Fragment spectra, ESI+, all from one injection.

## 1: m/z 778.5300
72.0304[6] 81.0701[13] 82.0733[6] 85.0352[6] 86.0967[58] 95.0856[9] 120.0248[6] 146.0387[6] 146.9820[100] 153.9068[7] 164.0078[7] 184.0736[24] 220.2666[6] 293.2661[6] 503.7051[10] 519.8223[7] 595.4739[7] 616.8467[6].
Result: By mass alone: 95.0856 C7H11+, 86.0967 C5H12N+, 81.0701 C6H9+. Retention time: 8.9 min.

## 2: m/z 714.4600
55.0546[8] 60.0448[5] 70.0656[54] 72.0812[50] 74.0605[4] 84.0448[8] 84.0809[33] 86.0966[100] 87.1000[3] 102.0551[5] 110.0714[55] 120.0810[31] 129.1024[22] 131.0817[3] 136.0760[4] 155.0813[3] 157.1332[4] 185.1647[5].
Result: By mass alone: 129.1024 C6H13N2O+, 120.0810 C8H10N+, 110.0714 C5H8N3+, 86.0966 C5H12N+, 84.0809 C5H10N+, 84.0448 C4H6NO+, 72.0812 C4H10N+, 70.0656 C4H8N+, 55.0546 C4H7+. Retention time: 7.3 min.

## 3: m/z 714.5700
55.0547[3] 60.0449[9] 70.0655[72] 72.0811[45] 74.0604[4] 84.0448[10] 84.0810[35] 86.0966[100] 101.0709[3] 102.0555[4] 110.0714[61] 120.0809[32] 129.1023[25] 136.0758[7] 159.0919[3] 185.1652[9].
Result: By mass alone: 136.0758 C8H10NO+, 129.1023 C6H13N2O+, 120.0809 C8H10N+, 110.0714 C5H8N3+, 86.0966 C5H12N+, 84.0810 C5H10N+, 84.0448 C4H6NO+, 72.0811 C4H10N+, 70.0655 C4H8N+, 60.0449 C2H6NO+. Retention time: 7.3 min.

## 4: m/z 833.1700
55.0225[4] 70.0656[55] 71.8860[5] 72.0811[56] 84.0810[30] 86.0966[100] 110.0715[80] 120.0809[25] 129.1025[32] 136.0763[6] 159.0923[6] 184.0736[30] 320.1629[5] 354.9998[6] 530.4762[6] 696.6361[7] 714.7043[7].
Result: By mass alone: 159.0923 C10H11N2+, 136.0763 C8H10NO+, 129.1025 C6H13N2O+, 120.0809 C8H10N+, 110.0715 C5H8N3+, 86.0966 C5H12N+, 84.0810 C5H10N+, 72.0811 C4H10N+, 70.0656 C4H8N+. Retention time: 7.5 min.

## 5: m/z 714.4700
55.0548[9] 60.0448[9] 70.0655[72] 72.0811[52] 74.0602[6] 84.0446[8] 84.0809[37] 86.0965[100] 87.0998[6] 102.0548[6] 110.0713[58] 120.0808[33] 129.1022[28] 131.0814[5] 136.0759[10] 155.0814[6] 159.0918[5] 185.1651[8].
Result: By mass alone: 136.0759 C8H10NO+, 131.0814 C5H11N2O2+, 129.1022 C6H13N2O+, 120.0808 C8H10N+, 110.0713 C5H8N3+, 102.0548 C4H8NO2+, 86.0965 C5H12N+, 84.0809 C5H10N+, 84.0446 C4H6NO+, 74.0602 C3H8NO+, 72.0811 C4H10N+, 70.0655 C4H8N+, 60.0448 C2H6NO+, 55.0548 C4H7+. Retention time: 11.9 min.

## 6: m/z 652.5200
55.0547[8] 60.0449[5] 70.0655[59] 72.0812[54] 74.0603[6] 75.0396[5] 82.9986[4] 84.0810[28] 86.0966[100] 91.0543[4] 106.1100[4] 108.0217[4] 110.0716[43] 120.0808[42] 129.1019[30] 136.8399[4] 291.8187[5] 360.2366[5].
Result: By mass alone: 120.0808 C8H10N+, 110.0716 C5H8N3+, 86.0966 C5H12N+, 84.0810 C5H10N+, 74.0603 C3H8NO+, 72.0812 C4H10N+, 70.0655 C4H8N+, 55.0547 C4H7+. Retention time: 7.4 min.

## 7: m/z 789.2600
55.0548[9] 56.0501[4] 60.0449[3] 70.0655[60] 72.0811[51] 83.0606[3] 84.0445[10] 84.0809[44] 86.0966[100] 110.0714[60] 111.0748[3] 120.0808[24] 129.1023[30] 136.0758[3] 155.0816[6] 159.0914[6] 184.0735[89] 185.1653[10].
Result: By mass alone: 159.0914 C10H11N2+, 155.0816 C7H11N2O2+, 129.1023 C6H13N2O+, 120.0808 C8H10N+, 110.0714 C5H8N3+, 86.0966 C5H12N+, 84.0809 C5H10N+, 84.0445 C4H6NO+, 72.0811 C4H10N+, 70.0655 C4H8N+, 55.0548 C4H7+. Retention time: 7.3 min.

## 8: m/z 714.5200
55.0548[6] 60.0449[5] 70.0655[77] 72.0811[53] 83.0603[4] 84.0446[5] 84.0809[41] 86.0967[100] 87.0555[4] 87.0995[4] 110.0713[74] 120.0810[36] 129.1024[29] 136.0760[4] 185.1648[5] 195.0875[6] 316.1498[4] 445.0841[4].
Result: Tentative formulas, best first: C45H68N3O4+ (89% of fragment height). By mass alone: 129.1024 C6H13N2O+, 120.0810 C8H10N+, 110.0713 C5H8N3+, 86.0967 C5H12N+, 84.0809 C5H10N+, 84.0446 C4H6NO+, 72.0811 C4H10N+, 70.0655 C4H8N+, 55.0548 C4H7+. Retention time: 7.4 min.

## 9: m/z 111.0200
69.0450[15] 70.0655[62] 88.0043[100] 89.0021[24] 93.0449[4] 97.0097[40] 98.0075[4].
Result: Unknown. Retention time: 11.4 min.

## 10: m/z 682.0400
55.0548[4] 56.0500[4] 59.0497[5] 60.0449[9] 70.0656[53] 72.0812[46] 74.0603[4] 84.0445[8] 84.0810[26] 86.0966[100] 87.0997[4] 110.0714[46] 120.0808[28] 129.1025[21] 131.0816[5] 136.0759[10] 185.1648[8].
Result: By mass alone: 136.0759 C8H10NO+, 129.1025 C6H13N2O+, 120.0808 C8H10N+, 110.0714 C5H8N3+, 86.0966 C5H12N+, 84.0810 C5H10N+, 84.0445 C4H6NO+, 72.0812 C4H10N+, 70.0656 C4H8N+, 60.0449 C2H6NO+. Retention time: 7.3 min.

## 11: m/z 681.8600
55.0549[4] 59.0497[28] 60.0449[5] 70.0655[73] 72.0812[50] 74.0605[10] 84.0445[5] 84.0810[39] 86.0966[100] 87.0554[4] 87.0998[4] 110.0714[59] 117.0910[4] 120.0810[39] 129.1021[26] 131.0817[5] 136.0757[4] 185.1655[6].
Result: By mass alone: 120.0810 C8H10N+, 110.0714 C5H8N3+, 86.0966 C5H12N+, 84.0810 C5H10N+, 84.0445 C4H6NO+, 74.0605 C3H8NO+, 72.0812 C4H10N+, 70.0655 C4H8N+, 60.0449 C2H6NO+, 59.0497 C3H7O+. Retention time: 7.3 min.

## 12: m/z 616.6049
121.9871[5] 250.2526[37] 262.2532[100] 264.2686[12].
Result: A weak lead: Cer 41:2;O2, C41H79NO3, [M+H-H2O]+. Confidence 0.55. Retention time: 10.1 min.
Peaks:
- 250.2526 = C17H32N+
- 262.2532 = C18H32N+
- 264.2686 = C18H34N+

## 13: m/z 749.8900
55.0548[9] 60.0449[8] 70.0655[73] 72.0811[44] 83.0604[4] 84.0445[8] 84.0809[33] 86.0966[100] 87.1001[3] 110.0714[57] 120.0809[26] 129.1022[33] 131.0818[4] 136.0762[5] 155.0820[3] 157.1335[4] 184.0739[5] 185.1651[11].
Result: By mass alone: 129.1022 C6H13N2O+, 120.0809 C8H10N+, 110.0714 C5H8N3+, 86.0966 C5H12N+, 84.0809 C5H10N+, 84.0445 C4H6NO+, 72.0811 C4H10N+, 70.0655 C4H8N+, 60.0449 C2H6NO+, 55.0548 C4H7+. Retention time: 7.3 min.

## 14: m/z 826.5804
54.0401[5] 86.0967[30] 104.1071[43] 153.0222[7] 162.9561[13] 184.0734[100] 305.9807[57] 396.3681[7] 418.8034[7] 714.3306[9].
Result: By mass alone: 104.1071 C5H14NO+, 86.0967 C5H12N+. Retention time: 9.0 min.

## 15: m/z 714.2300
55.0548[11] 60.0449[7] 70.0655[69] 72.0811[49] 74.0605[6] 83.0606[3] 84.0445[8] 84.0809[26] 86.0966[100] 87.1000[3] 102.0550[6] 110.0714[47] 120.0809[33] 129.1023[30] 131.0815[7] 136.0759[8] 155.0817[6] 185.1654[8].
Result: Tentative formulas, best first: C37H36N3O12+ (98% of fragment height). By mass alone: 155.0817 C7H11N2O2+, 136.0759 C8H10NO+, 131.0815 C5H11N2O2+, 129.1023 C6H13N2O+, 120.0809 C8H10N+, 110.0714 C5H8N3+, 102.0550 C4H8NO2+, 86.0966 C5H12N+, 84.0809 C5H10N+, 84.0445 C4H6NO+, 74.0605 C3H8NO+, 72.0811 C4H10N+, 70.0655 C4H8N+, 60.0449 C2H6NO+, 55.0548 C4H7+. Retention time: 7.3 min.

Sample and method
Organism or sample type: Mus musculus
Mass spectrometer: Q Exactive
Preparation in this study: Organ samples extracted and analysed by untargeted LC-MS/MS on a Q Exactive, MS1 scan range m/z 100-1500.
Sample: sex: female; material: blood
Dataset: ABX 3D Mouse Plates 22-28
